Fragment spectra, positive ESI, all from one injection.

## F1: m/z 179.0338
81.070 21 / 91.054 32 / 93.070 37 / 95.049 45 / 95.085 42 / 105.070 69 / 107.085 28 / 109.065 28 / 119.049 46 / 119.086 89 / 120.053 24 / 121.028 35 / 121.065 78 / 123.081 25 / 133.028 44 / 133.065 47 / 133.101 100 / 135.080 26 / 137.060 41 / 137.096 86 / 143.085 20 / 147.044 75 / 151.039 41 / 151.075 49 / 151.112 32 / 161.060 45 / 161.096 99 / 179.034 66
Ion formula probably C9H7O4+. May be an in-source fragment. RT 132 s.

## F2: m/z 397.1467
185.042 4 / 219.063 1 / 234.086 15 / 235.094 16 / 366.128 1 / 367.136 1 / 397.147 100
Tentatively Dihydrosyringin, COc1cc(CCCO)cc(OC)c1OC1OC(CO)C(O)C(O)C1O or a related isomer (C17H26O9, [M+Na]+). Confidence 0.54. RT 126 s.
Ranked candidates for C17H26O9 [M+Na]+: 54% Dihydrosyringin, COc1cc(CCCO)cc(OC)c1OC1OC(CO)C(O)C(O)C1O; 46% none of these
Annotated peaks: 185.042 = C6H10NaO5+; 219.063 = C10H12NaO4+; 234.086 = C11H15NaO4+•; 235.094 = C11H16NaO4+; 367.136 = C16H24NaO8+ loss of CH2O; 397.147 = precursor

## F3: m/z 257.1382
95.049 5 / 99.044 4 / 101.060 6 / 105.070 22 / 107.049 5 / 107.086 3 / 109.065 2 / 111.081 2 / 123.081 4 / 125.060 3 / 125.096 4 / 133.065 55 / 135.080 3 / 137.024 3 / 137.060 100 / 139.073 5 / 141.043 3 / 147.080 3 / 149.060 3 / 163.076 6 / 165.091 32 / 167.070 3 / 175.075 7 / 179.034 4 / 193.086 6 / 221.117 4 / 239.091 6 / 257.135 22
[M+H]+ of C13H20O5; best candidate, uncertain: 2-[4-(3-Hydroxypropyl)-2-methoxyphenoxy]-1,3-propanediol, COc1cc(CCCO)ccc1OC(CO)CO. Confidence 0.63. RT 142 s.
Ranked candidates for C13H20O5 [M+H]+: 63% 2-[4-(3-Hydroxypropyl)-2-methoxyphenoxy]-1,3-propanediol, COc1cc(CCCO)ccc1OC(CO)CO; 37% none of these
Annotated peaks: 95.049 = C6H7O+; 99.044 = C5H7O2+; 101.060 = C5H9O2+; 105.070 = C8H9+; 107.049 = C7H7O+; 125.096 = C8H13O+; 133.065 = C9H9O+; 137.060 = C8H9O2+; 163.076 = C10H11O2+ loss of C3H10O3; 165.091 = C10H13O2+ loss of C3H8O3; 175.075 = C11H11O2+ loss of C2H10O3; 193.086 = C11H13O3+ loss of C2H8O2

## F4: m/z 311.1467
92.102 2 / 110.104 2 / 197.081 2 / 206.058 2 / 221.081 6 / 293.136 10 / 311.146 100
Ion formula probably C14H24NaO6+. Confidence 0.69. RT 116 s.
Annotated peaks: 197.081 = C10H13O4+; 293.136 = C14H22NaO5+ loss of H2O; 311.146 = precursor

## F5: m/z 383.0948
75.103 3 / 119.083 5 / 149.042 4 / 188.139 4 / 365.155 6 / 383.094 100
Ion formula probably C15H20NaO10+. This ion alone may not settle the call. RT 122 s.

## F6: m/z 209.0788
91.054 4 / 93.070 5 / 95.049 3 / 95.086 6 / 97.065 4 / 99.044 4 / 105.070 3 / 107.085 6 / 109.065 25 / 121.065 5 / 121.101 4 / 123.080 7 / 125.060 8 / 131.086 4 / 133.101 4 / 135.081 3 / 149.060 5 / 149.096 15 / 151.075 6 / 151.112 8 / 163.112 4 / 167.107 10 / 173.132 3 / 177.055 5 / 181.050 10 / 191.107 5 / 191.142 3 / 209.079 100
Likely formula C9H14O4 ([M+Na]+, ion C9H14NaO4+). This ion alone may not settle the call. Confidence 0.80. RT 140 s.
Annotated peaks: 91.054 = C7H7+; 93.070 = C7H9+; 95.049 = C6H7O+; 95.086 = C7H11+; 97.065 = C6H9O+; 99.044 = C5H7O2+; 105.070 = C8H9+; 107.085 = C8H11+; 109.065 = C7H9O+; 121.065 = C8H9O+ loss of CH5NaO3; 123.080 = C8H11O+ loss of CH3NaO3; 125.060 = C7H9O2+ loss of C2H5NaO2; 135.081 = C9H11O+ loss of H3NaO3; 149.060 = C9H9O2+ loss of H5NaO2; 151.075 = C9H11O2+ loss of H3NaO2; 209.079 = precursor

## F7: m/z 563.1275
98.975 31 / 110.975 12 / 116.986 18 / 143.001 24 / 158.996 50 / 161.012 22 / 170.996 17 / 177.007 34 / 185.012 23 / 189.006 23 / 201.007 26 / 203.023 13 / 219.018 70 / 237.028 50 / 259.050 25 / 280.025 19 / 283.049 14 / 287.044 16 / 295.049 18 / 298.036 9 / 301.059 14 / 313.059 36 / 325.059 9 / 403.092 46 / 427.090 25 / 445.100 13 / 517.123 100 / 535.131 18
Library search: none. No formula scored well. Neutral losses: CO to 535.131, CH2O2 to 517.123. RT 129 s.

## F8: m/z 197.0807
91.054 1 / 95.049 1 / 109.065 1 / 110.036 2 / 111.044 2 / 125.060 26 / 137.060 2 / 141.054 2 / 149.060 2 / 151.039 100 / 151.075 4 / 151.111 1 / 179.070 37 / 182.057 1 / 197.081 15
[M+H]+ of C10H12O4; best candidate, uncertain: beta-Hydroxypropiovanillone, COc1cc(C(=O)CCO)ccc1O. Likely class: Organooxygen compounds. Confidence 0.59. RT 123 s.
Ranked candidates for C10H12O4 [M+H]+: 59% beta-Hydroxypropiovanillone, COc1cc(C(=O)CCO)ccc1O; 3% 3-hydroxy-1-(3-hydroxy-4-methoxyphenyl)propan-1-one, COc1ccc(C(=O)CCO)cc1O; 38% none of these
Annotated peaks: 125.060 = C7H9O2+ loss of C3H4O2; 151.039 = C8H7O3+ loss of C2H6O; 151.075 = C9H11O2+ loss of CH2O2; 179.070 = C10H11O3+ loss of H2O; 197.081 = precursor

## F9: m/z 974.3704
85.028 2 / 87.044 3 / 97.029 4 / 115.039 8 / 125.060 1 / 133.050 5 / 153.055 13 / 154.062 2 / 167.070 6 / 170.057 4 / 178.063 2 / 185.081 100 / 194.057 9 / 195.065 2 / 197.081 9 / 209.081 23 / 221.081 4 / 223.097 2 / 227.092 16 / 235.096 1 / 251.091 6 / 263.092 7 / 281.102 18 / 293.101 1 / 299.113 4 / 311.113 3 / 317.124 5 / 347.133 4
Ion formula probably C40H64NO26+. Confidence 0.67. RT 130 s.
Annotated peaks: 97.029 = C5H5O2+; 115.039 = C5H7O3+; 133.050 = C5H9O4+; 153.055 = C8H9O3+; 167.070 = C9H11O3+; 185.081 = C9H13O4+; 197.081 = C10H13O4+; 209.081 = C11H13O4+; 227.092 = C11H15O5+; 251.091 = C13H15O5+; 263.092 = C14H15O5+; 281.102 = C14H17O6+; 299.113 = C14H19O7+; 317.124 = C14H21O8+

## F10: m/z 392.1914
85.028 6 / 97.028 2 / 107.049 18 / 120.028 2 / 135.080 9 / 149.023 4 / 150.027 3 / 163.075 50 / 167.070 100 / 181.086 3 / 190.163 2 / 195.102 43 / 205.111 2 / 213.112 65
Tentatively Dihydrosyringin, COc1cc(CCCO)cc(OC)c1OC1OC(CO)C(O)C(O)C1O or a related isomer (C17H26O9, [M+NH4]+). Confidence 0.61. RT 127 s.
Ranked candidates for C17H26O9 [M+NH4]+: 61% Dihydrosyringin, COc1cc(CCCO)cc(OC)c1OC1OC(CO)C(O)C(O)C1O; 39% none of these
Annotated peaks: 85.028 = C4H5O2+; 107.049 = C7H7O+; 135.080 = C9H11O+; 149.023 = C8H5O3+; 163.075 = C10H11O2+; 167.070 = C9H11O3+; 195.102 = C11H15O3+; 213.112 = C11H17O4+

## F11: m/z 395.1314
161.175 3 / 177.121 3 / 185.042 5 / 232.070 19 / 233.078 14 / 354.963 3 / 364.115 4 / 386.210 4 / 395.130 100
[M+Na]+ of C17H24O9; probably Syringin, COc1cc(C=CCO)cc(OC)c1OC1OC(CO)C(O)C(O)C1O or a near isomer. Confidence 0.88. RT 123 s.
Ranked candidates for C17H24O9 [M+Na]+: 88% Syringin, COc1cc(C=CCO)cc(OC)c1OC1OC(CO)C(O)C(O)C1O; 12% none of these
Annotated peaks: 185.042 = C6H10NaO5+; 232.070 = C11H13NaO4+•; 233.078 = C11H14NaO4+; 395.130 = precursor

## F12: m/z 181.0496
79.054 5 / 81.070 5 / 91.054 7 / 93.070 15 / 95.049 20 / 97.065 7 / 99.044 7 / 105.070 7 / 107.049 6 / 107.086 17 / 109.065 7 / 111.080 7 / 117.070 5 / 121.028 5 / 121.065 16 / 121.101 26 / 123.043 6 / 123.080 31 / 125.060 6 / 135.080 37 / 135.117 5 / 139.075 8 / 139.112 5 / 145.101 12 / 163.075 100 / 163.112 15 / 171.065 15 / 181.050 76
The ion is C9H9O4+. May be an in-source fragment. Some main peaks are unassigned, so the spectrum may be mixed. RT 140 s.

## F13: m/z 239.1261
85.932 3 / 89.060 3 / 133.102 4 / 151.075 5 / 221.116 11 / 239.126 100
Likely formula C11H20O4 ([M+Na]+, ion C11H20NaO4+). This scan alone may not settle the call. Confidence 0.84. RT 114 s.
Annotated peaks: 89.060 = C4H9O2+; 133.102 = C10H13+; 151.075 = C9H11O2+ loss of C2H9NaO2; 221.116 = C11H18NaO3+ loss of H2O; 239.126 = precursor

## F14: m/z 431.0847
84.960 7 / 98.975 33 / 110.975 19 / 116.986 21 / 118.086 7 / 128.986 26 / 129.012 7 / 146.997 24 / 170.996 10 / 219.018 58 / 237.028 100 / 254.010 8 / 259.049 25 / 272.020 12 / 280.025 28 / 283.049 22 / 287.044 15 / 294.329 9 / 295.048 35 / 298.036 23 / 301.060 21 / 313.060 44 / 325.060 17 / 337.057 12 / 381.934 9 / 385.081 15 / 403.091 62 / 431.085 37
Reads as metal adduct ion. Confidence 0.73. RT 116 s.

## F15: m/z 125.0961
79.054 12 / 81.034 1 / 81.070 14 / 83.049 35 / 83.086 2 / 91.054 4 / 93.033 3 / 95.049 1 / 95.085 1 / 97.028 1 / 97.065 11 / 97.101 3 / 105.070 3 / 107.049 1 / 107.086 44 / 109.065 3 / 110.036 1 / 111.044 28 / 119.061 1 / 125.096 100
Likely formula C8H12O ([M+H]+, ion C8H13O+). Confidence 0.79. RT 141 s.
Ranked candidates for C8H12O [M+H]+: 3% 2,4-dimethylcyclohex-2-en-1-one, CC1=CC(C)CCC1=O; 3% 3,4-dimethylcyclohex-2-en-1-one, CC1=CC(=O)CCC1C; 3% 1-(5-methylcyclopenten-1-yl)ethanone, CC(=O)C1=CCCC1C; 3% 2,3-Dimethyl-2-cyclohexen-1-one, CC1=C(C)C(=O)CCC1; 88% none of these
Annotated peaks: 79.054 = C6H7+ loss of C2H6O; 81.070 = C6H9+ loss of C2H4O; 83.049 = C5H7O+ loss of C3H6; 83.086 = C6H11+ loss of C2H2O; 91.054 = C7H7+ loss of CH6O; 97.065 = C6H9O+ loss of C2H4; 97.101 = C7H13+ loss of CO; 107.086 = C8H11+ loss of H2O; 109.065 = C7H9O+ loss of CH4; 125.096 = precursor

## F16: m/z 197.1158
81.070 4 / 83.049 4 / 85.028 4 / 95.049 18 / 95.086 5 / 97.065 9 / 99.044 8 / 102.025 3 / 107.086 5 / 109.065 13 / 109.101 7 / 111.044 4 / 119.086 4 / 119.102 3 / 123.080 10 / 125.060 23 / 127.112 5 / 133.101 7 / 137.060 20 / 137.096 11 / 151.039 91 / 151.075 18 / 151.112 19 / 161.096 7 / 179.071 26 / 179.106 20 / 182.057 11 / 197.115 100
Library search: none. No formula scored well. Neutral losses: H2O to 179.106. Small ions: 151.112 C10H15O+, 137.096 C9H13O+, 133.101 C10H13+, 127.112 C8H15O+, 125.060 C7H9O2+, 123.080 C8H11O+, 109.101 C8H13+, 109.065 C7H9O+, 107.086 C8H11+, 99.044 C5H7O2+, 95.086 C7H11+, 95.049 C6H7O+. RT 119 s.

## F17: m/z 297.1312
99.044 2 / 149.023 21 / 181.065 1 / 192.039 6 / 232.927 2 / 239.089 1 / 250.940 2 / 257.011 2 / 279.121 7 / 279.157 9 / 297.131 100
A weak lead: FA 13:2;O4, C13H22O6, [M+Na]+. Confidence 0.59. RT 125 s.
Annotated peaks: 99.044 = C5H7O2+; 149.023 = C8H5O3+; 239.089 = C10H16NaO5+ loss of C3H6O; 279.121 = C13H20NaO5+ loss of H2O; 297.131 = precursor

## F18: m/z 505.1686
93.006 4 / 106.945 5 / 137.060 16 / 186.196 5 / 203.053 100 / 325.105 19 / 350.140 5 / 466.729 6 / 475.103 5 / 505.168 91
Tentatively Hovetrichoside A, COc1cc(C(CO)C(OC2OC(CO)C(O)C(O)C2O)c2ccc(O)c(OC)c2)ccc1O or a related isomer (C23H30O11, [M+Na]+). Confidence 0.59. RT 114 s.
Ranked candidates for C23H30O11 [M+Na]+: 59% Hovetrichoside A, COc1cc(C(CO)C(OC2OC(CO)C(O)C(O)C2O)c2ccc(O)c(OC)c2)ccc1O; 41% none of these
Annotated peaks: 137.060 = C8H9O2+; 203.053 = C6H12NaO6+; 325.105 = C17H18NaO5+; 505.168 = precursor

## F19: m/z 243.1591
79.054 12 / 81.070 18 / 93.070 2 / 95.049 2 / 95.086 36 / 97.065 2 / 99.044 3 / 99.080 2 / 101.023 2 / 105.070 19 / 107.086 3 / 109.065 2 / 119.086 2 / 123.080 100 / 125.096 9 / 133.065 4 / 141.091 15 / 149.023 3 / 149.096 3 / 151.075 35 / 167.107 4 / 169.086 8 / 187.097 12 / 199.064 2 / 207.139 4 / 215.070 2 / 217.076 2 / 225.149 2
Likely formula C13H22O4 ([M+H]+, ion C13H23O4+). Confidence 0.88. RT 143 s.
Annotated peaks: 79.054 = C6H7+; 81.070 = C6H9+; 95.086 = C7H11+; 105.070 = C8H9+; 123.080 = C8H11O+; 125.096 = C8H13O+; 141.091 = C8H13O2+; 167.107 = C10H15O2+ loss of C3H8O2; 169.086 = C9H13O3+ loss of C4H10O; 187.097 = C9H15O4+ loss of C4H8; 207.139 = C13H19O2+ loss of 2 H2O

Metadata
Organism listed for the study: Homo sapiens
Mass spectrometer: Q Exactive
Setting: house
Extract: ethanol
Material: surface swab
Title: Homechem LCMS data
Tags: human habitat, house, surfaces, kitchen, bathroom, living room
